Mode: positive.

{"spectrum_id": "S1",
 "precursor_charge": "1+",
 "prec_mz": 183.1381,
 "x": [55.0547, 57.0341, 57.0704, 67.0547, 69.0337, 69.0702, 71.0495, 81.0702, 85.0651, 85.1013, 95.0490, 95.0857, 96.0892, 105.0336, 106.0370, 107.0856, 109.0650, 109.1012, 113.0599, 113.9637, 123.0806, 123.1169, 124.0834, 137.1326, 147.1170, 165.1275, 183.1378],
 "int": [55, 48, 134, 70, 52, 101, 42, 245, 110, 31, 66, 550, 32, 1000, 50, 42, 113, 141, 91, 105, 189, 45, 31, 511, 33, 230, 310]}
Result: Best ion formula, uncertain: C11H19O2+. This spectrum alone may not be enough to confirm it. Estimated probability 0.80. Retention time: 5.3 min.
Peak assignments: m/z 55.0547 C4H7+ | m/z 57.0341 C3H5O+ | m/z 57.0704 C4H9+ | m/z 67.0547 C5H7+ | m/z 69.0337 C4H5O+ | m/z 69.0702 C5H9+ | m/z 71.0495 C4H7O+ | m/z 81.0702 C6H9+ | m/z 85.0651 C5H9O+ (C6H10O lost) | m/z 95.0490 C6H7O+ (C5H12O lost) | m/z 95.0857 C7H11+ (C4H8O2 lost) | m/z 107.0856 C8H11+ (C3H8O2 lost) | m/z 109.0650 C7H9O+ (C4H10O lost) | m/z 109.1012 C8H13+ (C3H6O2 lost) | m/z 113.0599 C6H9O2+ (C5H10 lost) | m/z 123.0806 C8H11O+ (C3H8O lost) | m/z 123.1169 C9H15+ (C2H4O2 lost) | m/z 137.1326 C10H17+ (CH2O2 lost) | m/z 165.1275 C11H17O+ (H2O lost) | m/z 183.1378 C11H19O2+ (precursor)

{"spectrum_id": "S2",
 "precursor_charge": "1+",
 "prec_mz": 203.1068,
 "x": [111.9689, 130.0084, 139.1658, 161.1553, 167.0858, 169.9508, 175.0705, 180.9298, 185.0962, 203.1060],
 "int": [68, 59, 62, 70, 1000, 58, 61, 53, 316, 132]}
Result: Composition C13H15O2+; not identified further. This scan alone may not settle the call. Estimated probability 0.97. Retention time: 5.3 min.
Peak assignments: m/z 167.0858 C13H11+ (2 H2O lost) | m/z 185.0962 C13H13O+ (H2O lost) | m/z 203.1060 C13H15O2+ (precursor)

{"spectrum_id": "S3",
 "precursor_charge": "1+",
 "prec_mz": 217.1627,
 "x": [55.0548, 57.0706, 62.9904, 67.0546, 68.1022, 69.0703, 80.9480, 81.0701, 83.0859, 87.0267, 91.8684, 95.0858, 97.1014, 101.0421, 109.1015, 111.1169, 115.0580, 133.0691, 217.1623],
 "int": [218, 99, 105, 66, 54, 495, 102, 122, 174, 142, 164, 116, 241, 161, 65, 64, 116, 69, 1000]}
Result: Ion C12H25OS+, likely [M+H]+ of C12H24OS; structure open. Estimated probability 0.87. Retention time: 5.3 min.
Structure candidates for C12H24OS [M+H]+, most likely first: CCCCCCCCCCCC=S=O (in silico): 0.10 | other: 0.90
Peak assignments: m/z 55.0548 C4H7+ | m/z 57.0706 C4H9+ | m/z 62.9904 CH3OS+ | m/z 67.0546 C5H7+ | m/z 69.0703 C5H9+ | m/z 81.0701 C6H9+ | m/z 83.0859 C6H11+ | m/z 87.0267 C4H7S+ | m/z 95.0858 C7H11+ | m/z 97.1014 C7H13+ | m/z 101.0421 C5H9S+ | m/z 109.1015 C8H13+ | m/z 111.1169 C8H15+ | m/z 115.0580 C6H11S+ | m/z 133.0691 C6H13OS+ (C6H12 lost) | m/z 217.1623 C12H25OS+ (precursor)

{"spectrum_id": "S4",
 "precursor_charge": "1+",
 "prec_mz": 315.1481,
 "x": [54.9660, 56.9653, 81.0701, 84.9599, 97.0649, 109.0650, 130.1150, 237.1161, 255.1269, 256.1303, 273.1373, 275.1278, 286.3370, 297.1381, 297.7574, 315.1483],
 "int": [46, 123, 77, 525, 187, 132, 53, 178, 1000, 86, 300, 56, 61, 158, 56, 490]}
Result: Precursor loses H2O to 297.1381, C2H2O to 273.1373, C2H4O2 to 255.1269. Fragments with one fitting formula: 109.0650 C7H9O+, 97.0649 C6H9O+, 81.0701 C6H9+. No confident formula. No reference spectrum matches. Retention time: 5.9 min.

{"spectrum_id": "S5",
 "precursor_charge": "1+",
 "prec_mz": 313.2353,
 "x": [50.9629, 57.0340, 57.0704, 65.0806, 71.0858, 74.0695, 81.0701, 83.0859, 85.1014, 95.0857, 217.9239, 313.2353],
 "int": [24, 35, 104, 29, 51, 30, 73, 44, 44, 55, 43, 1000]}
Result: Fragments with one fitting formula: 95.0857 C7H11+, 85.1014 C6H13+, 83.0859 C6H11+, 81.0701 C6H9+, 71.0858 C5H11+, 57.0704 C4H9+, 57.0340 C3H5O+. Formula candidates: C16H34NaO4+ (score 0.25, explains 70%). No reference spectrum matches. Retention time: 6.3 min.

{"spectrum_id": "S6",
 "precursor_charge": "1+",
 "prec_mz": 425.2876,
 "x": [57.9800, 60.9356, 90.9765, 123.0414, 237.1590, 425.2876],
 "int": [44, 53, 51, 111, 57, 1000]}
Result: Best ion formula, uncertain: C22H42NaO6+. Retention time: 8.0 min.

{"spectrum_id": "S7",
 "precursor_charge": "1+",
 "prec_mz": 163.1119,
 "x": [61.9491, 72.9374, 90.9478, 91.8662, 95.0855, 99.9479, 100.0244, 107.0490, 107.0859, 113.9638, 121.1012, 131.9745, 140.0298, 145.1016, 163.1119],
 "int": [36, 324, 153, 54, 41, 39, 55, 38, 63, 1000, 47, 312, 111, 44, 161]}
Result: Best ion formula, uncertain: C11H15O+. Some main peaks are unassigned, so the spectrum may be mixed. Retention time: 5.4 min.

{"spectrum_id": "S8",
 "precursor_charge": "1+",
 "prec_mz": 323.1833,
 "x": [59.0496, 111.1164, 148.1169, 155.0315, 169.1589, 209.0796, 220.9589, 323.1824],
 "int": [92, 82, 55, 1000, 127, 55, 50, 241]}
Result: Best ion formula, uncertain: C16H28NaO5+. Estimated probability 0.66. Retention time: 5.8 min.
Peak assignments: m/z 59.0496 C3H7O+ | m/z 111.1164 C8H15+ | m/z 155.0315 C5H8NaO4+ | m/z 169.1589 C11H21O+ | m/z 209.0796 C9H14NaO4+ | m/z 323.1824 C16H28NaO5+ (precursor)

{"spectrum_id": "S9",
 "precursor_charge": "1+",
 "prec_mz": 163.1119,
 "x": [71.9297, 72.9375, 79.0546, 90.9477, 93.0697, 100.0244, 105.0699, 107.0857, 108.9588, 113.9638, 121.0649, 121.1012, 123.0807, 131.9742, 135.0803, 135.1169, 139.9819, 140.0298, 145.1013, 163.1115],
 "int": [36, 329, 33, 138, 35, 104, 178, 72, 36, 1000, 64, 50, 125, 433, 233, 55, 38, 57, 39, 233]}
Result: Best ion formula, uncertain: C11H15O+. This spectrum alone may not be enough to confirm it. Some main peaks are unassigned, so the spectrum may be mixed. Retention time: 6.2 min.

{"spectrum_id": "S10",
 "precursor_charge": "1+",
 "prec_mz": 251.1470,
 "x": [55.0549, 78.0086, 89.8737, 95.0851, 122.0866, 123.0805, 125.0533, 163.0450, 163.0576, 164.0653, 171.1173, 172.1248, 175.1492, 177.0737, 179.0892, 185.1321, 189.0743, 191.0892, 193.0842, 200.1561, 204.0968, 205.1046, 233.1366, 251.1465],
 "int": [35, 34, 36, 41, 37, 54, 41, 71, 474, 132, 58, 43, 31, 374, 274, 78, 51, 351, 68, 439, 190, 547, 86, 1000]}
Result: Best ion formula, uncertain: C15H23OS+. Estimated probability 0.87. Retention time: 5.2 min.
Peak assignments: m/z 55.0549 C4H7+ | m/z 95.0851 C7H11+ | m/z 123.0805 C8H11O+ | m/z 163.0576 C10H11S+ (C5H12O lost) | m/z 164.0653 C10H12S+• | m/z 171.1173 C13H15+ (C2H8OS lost) | m/z 175.1492 C13H19+ (C2H4OS lost) | m/z 177.0737 C11H13S+ (C4H10O lost) | m/z 179.0892 C11H15S+ (C4H8O lost) | m/z 185.1321 C14H17+ (CH6OS lost) | m/z 189.0743 C12H13S+ (C3H10O lost) | m/z 191.0892 C12H15S+ (C3H8O lost) | m/z 200.1561 C15H20+• | m/z 204.0968 C13H16S+• | m/z 205.1046 C13H17S+ (C2H6O lost) | m/z 233.1366 C15H21S+ (H2O lost) | m/z 251.1465 C15H23OS+ (precursor)

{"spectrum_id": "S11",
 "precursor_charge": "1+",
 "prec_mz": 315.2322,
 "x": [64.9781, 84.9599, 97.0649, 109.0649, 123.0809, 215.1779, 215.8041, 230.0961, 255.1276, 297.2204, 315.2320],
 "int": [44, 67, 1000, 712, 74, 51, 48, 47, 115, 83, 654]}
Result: Likely progesterone, CC(=O)C1CCC2C3CCC4=CC(=O)CCC4(C)C3CCC12C (C21H30O2, [M+H]+). Likely class: Steroids and steroid derivatives. Estimated probability 0.88. Retention time: 5.9 min.
Structure candidates for C21H30O2 [M+H]+, most likely first: progesterone, CC(=O)C1CCC2C3CCC4=CC(=O)CCC4(C)C3CCC12C: 0.88 | other: 0.12
Peak assignments: m/z 97.0649 C6H9O+ | m/z 109.0649 C7H9O+ | m/z 123.0809 C8H11O+ | m/z 315.2320 C21H31O2+ (precursor)

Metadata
Species: Pseudomonas psychrophila
Acquired on: Q Exactive
Preparation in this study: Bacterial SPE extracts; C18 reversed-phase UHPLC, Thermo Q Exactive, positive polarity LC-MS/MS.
Method: C18 RP, positive, Q Exactive
Project: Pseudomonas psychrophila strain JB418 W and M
Tags: bacteria, cheese culture
MassIVE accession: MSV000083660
